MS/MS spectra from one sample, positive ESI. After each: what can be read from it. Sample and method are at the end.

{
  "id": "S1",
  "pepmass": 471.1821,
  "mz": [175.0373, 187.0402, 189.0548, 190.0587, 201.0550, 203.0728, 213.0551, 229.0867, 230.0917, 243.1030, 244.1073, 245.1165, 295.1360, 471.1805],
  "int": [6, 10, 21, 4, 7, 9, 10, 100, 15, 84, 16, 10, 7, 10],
  "ion": ["", "", "C11H9O3+", "", "C12H9O3+", "", "C13H9O3+", "C14H13O3+", "", "", "", "C15H17O3+", "", "C29H27O6+ precursor"]
}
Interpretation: C29H27O6+; most likely C29H26O6 as [M+H]+. No structure assigned. Another ion of the same compound would help confirm this. tR 8.0 min.

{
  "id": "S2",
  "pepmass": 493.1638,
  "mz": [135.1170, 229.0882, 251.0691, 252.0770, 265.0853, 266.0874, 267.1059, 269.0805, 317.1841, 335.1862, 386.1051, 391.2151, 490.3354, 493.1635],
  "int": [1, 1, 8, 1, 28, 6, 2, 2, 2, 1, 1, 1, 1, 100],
  "ion": ["", "", "C14H12NaO3+", "", "C17H13O3+", "", "", "C16H13O4+", "", "", "", "", "", "C29H26NaO6+ precursor"]
}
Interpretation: C29H26NaO6+; most likely C29H26O6 as [M+Na]+. No structure assigned. A better scan would help confirm this. tR 8.0 min.

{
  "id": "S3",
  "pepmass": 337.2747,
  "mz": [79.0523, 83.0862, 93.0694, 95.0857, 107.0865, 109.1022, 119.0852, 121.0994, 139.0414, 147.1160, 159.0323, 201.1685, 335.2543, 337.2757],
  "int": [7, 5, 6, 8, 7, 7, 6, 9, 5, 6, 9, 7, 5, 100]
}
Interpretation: Tentative composition C21H37O3+. tR 8.1 min.

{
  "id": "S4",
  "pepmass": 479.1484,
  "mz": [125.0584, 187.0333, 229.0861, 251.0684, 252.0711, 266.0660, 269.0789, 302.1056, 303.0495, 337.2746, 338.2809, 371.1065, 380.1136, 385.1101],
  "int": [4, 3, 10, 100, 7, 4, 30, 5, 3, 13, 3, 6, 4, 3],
  "ion": ["", "", "C14H13O3+", "C14H12NaO3+", "", "", "C14H14NaO4+", "", "", "", "", "C27H15O2+", "", ""]
}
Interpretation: Tentative composition C28H24NaO6+. tR 8.1 min.

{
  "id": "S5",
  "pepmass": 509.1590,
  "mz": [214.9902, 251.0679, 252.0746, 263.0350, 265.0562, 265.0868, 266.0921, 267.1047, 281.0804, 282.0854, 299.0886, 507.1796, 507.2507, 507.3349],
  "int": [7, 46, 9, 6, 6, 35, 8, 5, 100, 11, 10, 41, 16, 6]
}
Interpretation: Reads as metal adduct ion. tR 8.1 min.

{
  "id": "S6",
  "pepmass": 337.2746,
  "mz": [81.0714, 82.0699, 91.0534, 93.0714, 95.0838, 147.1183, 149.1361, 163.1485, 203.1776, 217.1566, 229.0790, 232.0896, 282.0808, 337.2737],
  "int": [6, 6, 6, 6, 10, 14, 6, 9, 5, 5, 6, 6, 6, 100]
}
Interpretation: Tentative composition C21H37O3+. tR 8.1 min.

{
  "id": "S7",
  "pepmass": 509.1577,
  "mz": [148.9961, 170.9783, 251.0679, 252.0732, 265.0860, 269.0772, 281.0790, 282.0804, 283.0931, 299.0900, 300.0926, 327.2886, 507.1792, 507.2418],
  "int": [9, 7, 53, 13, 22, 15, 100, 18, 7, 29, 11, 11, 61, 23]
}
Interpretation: Reads as metal adduct ion. tR 8.1 min.

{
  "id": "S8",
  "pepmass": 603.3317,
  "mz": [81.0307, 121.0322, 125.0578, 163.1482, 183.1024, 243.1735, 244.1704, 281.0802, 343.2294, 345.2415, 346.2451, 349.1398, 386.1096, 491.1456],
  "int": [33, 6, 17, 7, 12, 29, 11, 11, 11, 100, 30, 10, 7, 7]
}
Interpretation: By mass alone: 163.1482 C12H19+. tR 8.1 min.

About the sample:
Source: Citrus sinensis
Mass spectrometer: maXis 4G
Preparation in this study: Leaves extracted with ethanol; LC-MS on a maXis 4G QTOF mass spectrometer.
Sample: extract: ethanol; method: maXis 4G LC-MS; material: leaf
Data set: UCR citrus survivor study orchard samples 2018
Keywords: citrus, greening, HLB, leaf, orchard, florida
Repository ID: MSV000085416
